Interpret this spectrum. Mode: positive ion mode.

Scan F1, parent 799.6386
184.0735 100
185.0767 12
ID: Lipid PC O-38:3 (C46H88NO7P, [M+H]+); chains and positions are not fixed. The selected precursor is its M+1 isotope peak.

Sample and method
Organism or sample type: Homo sapiens
Mass spectrometer: Thermo Q Exactive Orbitrap
Extract: butanol-methanol (1:1)
Method: positive polarity, reversed-phase C18
Material: LNCaP AI cells
Strain: LNCaP AI
Run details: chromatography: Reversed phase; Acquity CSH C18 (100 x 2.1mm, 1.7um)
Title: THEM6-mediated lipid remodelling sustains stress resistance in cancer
